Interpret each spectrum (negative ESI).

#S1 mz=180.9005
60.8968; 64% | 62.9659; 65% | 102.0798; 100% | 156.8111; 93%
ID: Reads as inorganic or metal-containing ion. Estimated probability 0.65. The spectrum may be mixed. Eluted at 22.8 min. Energy setting: 53.

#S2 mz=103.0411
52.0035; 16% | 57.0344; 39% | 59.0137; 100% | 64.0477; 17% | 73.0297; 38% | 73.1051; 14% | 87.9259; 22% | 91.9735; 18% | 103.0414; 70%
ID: No formula scored well. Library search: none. Eluted at 23.7 min. Energy setting: 53.

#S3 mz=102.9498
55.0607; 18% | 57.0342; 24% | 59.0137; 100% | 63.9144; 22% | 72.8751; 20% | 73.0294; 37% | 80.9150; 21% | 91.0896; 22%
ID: No formula scored well. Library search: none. The spectrum may be mixed. Eluted at 23.8 min. Energy setting: 53.

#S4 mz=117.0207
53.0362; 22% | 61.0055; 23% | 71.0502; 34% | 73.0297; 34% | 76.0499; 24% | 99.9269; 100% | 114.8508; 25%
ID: No formula scored well. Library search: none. The spectrum may be mixed. Eluted at 24.6 min. Energy setting: 53.

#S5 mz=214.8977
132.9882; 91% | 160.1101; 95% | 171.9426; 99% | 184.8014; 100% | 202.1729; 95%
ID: Reads as inorganic or metal-containing ion. Estimated probability 0.65. Eluted at 24.6 min. Energy setting: 53.

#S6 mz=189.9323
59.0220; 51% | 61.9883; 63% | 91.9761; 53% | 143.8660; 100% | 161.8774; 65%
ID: Reads as inorganic or metal-containing ion. Estimated probability 0.80. The spectrum may be mixed. Eluted at 25.5 min. Energy setting: 53.

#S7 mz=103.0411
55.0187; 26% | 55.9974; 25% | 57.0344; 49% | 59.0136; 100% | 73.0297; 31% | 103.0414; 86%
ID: No formula scored well. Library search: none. Eluted at 25.7 min. Energy setting: 53.

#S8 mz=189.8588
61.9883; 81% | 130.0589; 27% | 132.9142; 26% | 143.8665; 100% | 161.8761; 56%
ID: Reads as inorganic or metal-containing ion. Estimated probability 0.65. Eluted at 25.9 min. Energy setting: 53.

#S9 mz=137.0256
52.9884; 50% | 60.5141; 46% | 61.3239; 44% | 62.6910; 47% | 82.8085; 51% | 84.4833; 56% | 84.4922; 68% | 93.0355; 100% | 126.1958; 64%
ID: Tentative composition C7H5O3-. Much of the strong signal is not assigned to this ion. The spectrum may be mixed. Eluted at 27.3 min. Energy setting: 53.

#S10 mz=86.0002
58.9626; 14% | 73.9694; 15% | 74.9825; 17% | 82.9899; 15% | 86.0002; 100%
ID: Reads as inorganic or metal-containing ion. Estimated probability 0.65. Eluted at 28.0 min. Energy setting: 53.

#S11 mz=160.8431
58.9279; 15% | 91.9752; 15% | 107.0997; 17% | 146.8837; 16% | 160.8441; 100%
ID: Reads as inorganic or metal-containing ion. Estimated probability 0.65. Eluted at 28.7 min. Energy setting: 53.

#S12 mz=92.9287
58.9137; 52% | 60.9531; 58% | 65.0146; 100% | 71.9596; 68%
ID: Reads as inorganic or metal-containing ion. Estimated probability 0.65. Eluted at 28.7 min. Energy setting: 53.

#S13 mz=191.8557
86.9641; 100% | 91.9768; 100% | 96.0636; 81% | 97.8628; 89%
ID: Reads as inorganic or metal-containing ion. Estimated probability 0.65. Eluted at 29.2 min. Energy setting: 53.

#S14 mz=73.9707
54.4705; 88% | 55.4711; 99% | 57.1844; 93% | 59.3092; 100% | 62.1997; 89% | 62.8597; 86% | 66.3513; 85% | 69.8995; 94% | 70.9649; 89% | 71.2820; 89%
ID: Reads as inorganic or metal-containing ion. Estimated probability 0.65. Eluted at 29.5 min. Energy setting: 53.

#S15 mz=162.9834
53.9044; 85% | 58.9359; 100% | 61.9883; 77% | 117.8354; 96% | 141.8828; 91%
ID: Reads as inorganic or metal-containing ion. Estimated probability 0.65. The spectrum may be mixed. Eluted at 30.7 min. Energy setting: 53.

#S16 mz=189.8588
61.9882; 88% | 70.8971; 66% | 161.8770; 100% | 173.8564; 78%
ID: Reads as inorganic or metal-containing ion. Estimated probability 0.65. Eluted at 31.0 min. Energy setting: 53.

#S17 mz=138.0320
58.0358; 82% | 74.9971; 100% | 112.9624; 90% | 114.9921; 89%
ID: Tentative composition C3H9NO3P-. Much of the strong signal is not assigned to this ion. Eluted at 31.4 min. Energy setting: 53.

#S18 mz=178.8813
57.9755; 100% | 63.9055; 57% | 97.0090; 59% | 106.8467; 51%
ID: Reads as inorganic or metal-containing ion. Estimated probability 0.65. Eluted at 32.3 min. Energy setting: 53.

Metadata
Source: Rattus norvegicus
Mass spectrometer: Thermo Q Exactive Orbitrap
Preparation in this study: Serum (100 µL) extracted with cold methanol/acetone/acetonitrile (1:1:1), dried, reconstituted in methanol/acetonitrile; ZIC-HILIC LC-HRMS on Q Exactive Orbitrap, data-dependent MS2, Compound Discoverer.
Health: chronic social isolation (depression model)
Time: 3 weeks treatment
Material: serum
Treatment: vehicle (saline)
Sample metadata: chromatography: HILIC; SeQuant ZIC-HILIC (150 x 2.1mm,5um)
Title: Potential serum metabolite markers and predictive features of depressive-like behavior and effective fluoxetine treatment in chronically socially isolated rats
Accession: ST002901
